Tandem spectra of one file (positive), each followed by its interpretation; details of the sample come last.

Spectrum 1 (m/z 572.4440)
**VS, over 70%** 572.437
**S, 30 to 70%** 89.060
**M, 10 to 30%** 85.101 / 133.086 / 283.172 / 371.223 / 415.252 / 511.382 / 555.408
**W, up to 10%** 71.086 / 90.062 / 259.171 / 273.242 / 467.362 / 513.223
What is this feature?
Likely formula C28H58O10 ([M+NH4]+, ion C28H62NO10+). Likely class: Organooxygen compounds. Estimated probability 0.90. tR 491 s.
Candidates for C28H58O10 [M+NH4]+, with the chance of each: CCCCCCCCCCOCCOCCOCCOCCOCCOCCOCCOCCOCCO, p=0.31; CC(C)CCCCCCCOCCOCCOCCOCCOCCOCCOCCOCCOCCO, p=0.04; none of these, p=0.65
Annotated peaks: 572.437 = C28H62NO10+ (precursor); 555.408 = C28H59O10+ (NH3 lost); 511.382 = C26H55O9+ (C2H7NO lost); 467.362 = C27H49NO5+•; 415.252 = C18H39O10+ (C10H23N lost); 273.242 = C16H33O3+; 133.086 = C6H13O3+; 89.060 = C4H9O2+; 85.101 = C6H13+; 71.086 = C5H11+

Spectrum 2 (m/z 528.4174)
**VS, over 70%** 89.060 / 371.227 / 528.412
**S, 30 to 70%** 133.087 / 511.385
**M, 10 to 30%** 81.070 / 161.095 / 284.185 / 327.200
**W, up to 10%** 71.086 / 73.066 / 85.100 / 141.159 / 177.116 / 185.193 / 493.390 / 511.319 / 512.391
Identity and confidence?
[M+NH4]+ of C26H54O9; a weak lead is CCCCCCCCCCOCCOCCOCCOCCOCCOCCOCCOCCO or something close to it. Likely class: Organooxygen compounds. Estimated probability 0.57. tR 491 s.
Candidates for C26H54O9 [M+NH4]+, with the chance of each: CCCCCCCCCCOCCOCCOCCOCCOCCOCCOCCOCCO, p=0.57; CC(C)CCCCCCCOCCOCCOCCOCCOCCOCCOCCOCCO, p=0.04; none of these, p=0.39
Annotated peaks: 528.412 = C26H58NO9+ (precursor); 511.385 = C26H55O9+ (NH3 lost); 371.227 = C16H35O9+ (C10H23N lost); 327.200 = C14H31O8+; 284.185 = C15H26NO4+; 161.095 = C11H13O+; 89.060 = C4H9O2+; 81.070 = C6H9+; 73.066 = C4H9O+; 71.086 = C5H11+

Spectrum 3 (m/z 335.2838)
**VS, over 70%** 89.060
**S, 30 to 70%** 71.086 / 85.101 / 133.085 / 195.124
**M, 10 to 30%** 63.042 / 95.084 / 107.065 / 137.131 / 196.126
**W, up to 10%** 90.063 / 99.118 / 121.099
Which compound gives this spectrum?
Best ion formula, uncertain: C18H39O5+. A better scan would help confirm this. Estimated probability 0.58. tR 502 s.
Candidates for C18H38O5 [M+H]+, with the chance of each: 2-[2-[2-(2-decoxyethoxy)ethoxy]ethoxy]ethanol, CCCCCCCCCCOCCOCCOCCOCCO, p=0.24; none of these, p=0.76
Annotated peaks: 99.118 = C7H15+; 85.101 = C6H13+; 71.086 = C5H11+

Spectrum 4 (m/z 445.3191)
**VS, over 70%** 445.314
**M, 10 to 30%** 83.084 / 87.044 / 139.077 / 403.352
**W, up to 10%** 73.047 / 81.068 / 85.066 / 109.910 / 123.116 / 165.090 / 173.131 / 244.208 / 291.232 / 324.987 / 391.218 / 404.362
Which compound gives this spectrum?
By mass alone: 123.116 C9H15+, 87.044 C4H7O2+, 85.066 C5H9O+. Formula: undetermined. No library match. tR 507 s.

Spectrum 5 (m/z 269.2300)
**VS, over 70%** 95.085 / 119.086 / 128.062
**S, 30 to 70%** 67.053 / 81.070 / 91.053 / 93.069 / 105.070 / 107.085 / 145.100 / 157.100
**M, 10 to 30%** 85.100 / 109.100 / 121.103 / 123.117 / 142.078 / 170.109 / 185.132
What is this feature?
By mass alone: 123.117 C9H15+, 109.100 C8H13+, 85.100 C6H13+, 81.070 C6H9+. Formula: undetermined. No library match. tR 513 s.

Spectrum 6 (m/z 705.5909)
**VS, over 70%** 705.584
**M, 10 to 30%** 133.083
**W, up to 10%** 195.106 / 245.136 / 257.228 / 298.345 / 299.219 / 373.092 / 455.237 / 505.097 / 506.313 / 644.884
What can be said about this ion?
Best ion formula, uncertain: C42H82NaO4S+. Another ion of the same compound would help confirm this. tR 514 s.

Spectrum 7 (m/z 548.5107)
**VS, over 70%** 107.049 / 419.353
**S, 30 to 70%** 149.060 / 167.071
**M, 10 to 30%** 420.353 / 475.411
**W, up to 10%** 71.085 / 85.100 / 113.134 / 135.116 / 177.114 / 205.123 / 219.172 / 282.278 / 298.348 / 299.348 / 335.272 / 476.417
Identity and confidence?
Likely Irganox 1076, CCCCCCCCCCCCCCCCCCOC(=O)CCc1cc(C(C)(C)C)c(O)c(C(C)(C)C)c1 or a close isomer (C35H62O3, [M+NH4]+). Likely class: Fatty Acyls. Estimated probability 0.72. tR 515 s.
Candidates for C35H62O3 [M+NH4]+, with the chance of each: Irganox 1076, CCCCCCCCCCCCCCCCCCOC(=O)CCc1cc(C(C)(C)C)c(O)c(C(C)(C)C)c1, p=0.72; octadecyl 3-(2,3-ditert-butyl-4-hydroxyphenyl)propanoate, CCCCCCCCCCCCCCCCCCOC(=O)CCc1ccc(O)c(C(C)(C)C)c1C(C)(C)C, p=0.05; none of these, p=0.23
Annotated peaks: 475.411 = C31H55O3+ (C4H11N lost); 419.353 = C27H47O3+ (C8H19N lost); 205.123 = C13H17O2+; 167.071 = C9H11O3+; 149.060 = C9H9O2+; 135.116 = C10H15+; 107.049 = C7H7O+

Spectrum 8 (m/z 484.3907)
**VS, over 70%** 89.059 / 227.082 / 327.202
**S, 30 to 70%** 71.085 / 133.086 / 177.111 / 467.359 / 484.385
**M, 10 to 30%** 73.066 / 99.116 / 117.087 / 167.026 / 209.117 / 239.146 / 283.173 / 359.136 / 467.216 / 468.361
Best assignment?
[M+NH4]+ of C24H50O8; a weak lead is CCCCCCCCCCOCCOCCOCCOCCOCCOCCOCCO or something close to it. Likely class: Organooxygen compounds. Estimated probability 0.51. tR 519 s.
Candidates for C24H50O8 [M+NH4]+, with the chance of each: CCCCCCCCCCOCCOCCOCCOCCOCCOCCOCCO, p=0.45; CCCCCC(CCC)COCCOCCOCCOCCOCCOCCOCCO, p=0.06; CC(C)CCCCCCCOCCOCCOCCOCCOCCOCCOCCO, p=0.03; none of these, p=0.46
Annotated peaks: 484.385 = C24H54NO8+ (precursor); 467.359 = C24H51O8+ (NH3 lost); 327.202 = C14H31O8+ (C10H23N lost); 283.173 = C12H27O7+; 209.117 = C12H17O3+; 177.111 = C8H17O4+; 133.086 = C6H13O3+; 99.116 = C7H15+; 89.059 = C4H9O2+; 71.085 = C5H11+

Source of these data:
Acquired on: 6560 Q-TOF LC/MS
Preparation in this study: Lipid extraction of zebrafish liver; LC-MS/MS on an Agilent 6560 ion mobility Q-TOF, MS2 acquisition of pooled QC samples.
Study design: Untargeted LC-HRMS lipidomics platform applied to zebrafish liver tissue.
Run type: pooled QC
Project: Lipidomics of zebrafish liver tissues
Keywords: lipidomics
MassIVE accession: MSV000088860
